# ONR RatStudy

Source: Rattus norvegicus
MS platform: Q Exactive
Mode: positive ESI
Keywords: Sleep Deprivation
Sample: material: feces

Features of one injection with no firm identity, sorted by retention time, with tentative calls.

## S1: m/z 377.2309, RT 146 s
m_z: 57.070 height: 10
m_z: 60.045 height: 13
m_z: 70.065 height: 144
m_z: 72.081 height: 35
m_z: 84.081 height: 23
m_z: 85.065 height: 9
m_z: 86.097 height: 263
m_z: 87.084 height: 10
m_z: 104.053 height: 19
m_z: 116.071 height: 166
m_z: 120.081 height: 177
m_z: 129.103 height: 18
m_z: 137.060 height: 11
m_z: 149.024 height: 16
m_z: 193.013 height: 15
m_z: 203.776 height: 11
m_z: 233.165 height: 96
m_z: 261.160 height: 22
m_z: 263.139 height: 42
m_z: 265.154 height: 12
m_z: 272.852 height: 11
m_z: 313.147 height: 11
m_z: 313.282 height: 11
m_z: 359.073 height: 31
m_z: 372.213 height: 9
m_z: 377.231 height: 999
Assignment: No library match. No confident formula. Low-mass fragments fit 129.103 C6H13N2O+, 120.081 C8H10N+, 116.071 C5H10NO2+, 86.097 C5H12N+, 84.081 C5H10N+, 72.081 C4H10N+, 70.065 C4H8N+, 60.045 C2H6NO+. Often a marker: 120.081 (phenylalanine immonium), 86.097 (leucine or isoleucine immonium), 70.065 (proline immonium); isomers are possible.

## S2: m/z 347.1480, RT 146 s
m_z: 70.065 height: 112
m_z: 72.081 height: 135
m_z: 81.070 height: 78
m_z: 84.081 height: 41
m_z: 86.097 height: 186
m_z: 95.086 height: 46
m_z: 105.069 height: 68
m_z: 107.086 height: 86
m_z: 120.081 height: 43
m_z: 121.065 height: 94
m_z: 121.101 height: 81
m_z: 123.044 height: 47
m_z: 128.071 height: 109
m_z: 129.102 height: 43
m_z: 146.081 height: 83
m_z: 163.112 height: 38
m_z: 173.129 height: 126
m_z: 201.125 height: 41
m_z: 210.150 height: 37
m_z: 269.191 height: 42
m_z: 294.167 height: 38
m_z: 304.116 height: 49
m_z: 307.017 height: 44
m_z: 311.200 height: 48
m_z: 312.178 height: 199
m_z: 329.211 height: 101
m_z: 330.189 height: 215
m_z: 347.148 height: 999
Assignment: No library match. No confident formula. Low-mass fragments fit 146.081 C6H12NO3+, 121.101 C9H13+, 120.081 C8H10N+, 107.086 C8H11+, 105.069 C8H9+, 95.086 C7H11+, 86.097 C5H12N+, 84.081 C5H10N+, 81.070 C6H9+, 72.081 C4H10N+, 70.065 C4H8N+. Often a marker: 120.081 (phenylalanine immonium), 86.097 (leucine or isoleucine immonium), 84.081 (lysine or pipecolate immonium); isomers are possible.

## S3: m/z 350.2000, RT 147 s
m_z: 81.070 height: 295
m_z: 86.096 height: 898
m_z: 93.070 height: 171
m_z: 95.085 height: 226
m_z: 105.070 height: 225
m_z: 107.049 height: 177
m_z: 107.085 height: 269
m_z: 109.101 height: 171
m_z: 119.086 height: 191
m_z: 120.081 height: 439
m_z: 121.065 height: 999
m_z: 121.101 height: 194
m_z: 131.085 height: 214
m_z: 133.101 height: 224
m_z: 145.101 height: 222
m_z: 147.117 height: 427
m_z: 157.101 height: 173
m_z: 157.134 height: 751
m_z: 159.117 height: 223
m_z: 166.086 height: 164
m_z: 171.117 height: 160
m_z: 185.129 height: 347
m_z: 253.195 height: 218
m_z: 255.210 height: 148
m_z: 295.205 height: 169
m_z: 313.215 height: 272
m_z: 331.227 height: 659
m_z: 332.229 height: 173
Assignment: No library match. No confident formula. Low-mass fragments fit 171.117 C13H15+, 159.117 C12H15+, 157.101 C12H13+, 147.117 C11H15+, 145.101 C11H13+, 133.101 C10H13+, 131.085 C10H11+, 121.101 C9H13+, 120.081 C8H10N+, 119.086 C9H11+, 109.101 C8H13+, 107.085 C8H11+, 105.070 C8H9+, 95.085 C7H11+, 93.070 C7H9+, 86.096 C5H12N+, 81.070 C6H9+. Often a marker: 120.081 (phenylalanine immonium), 86.096 (leucine or isoleucine immonium); isomers are possible.
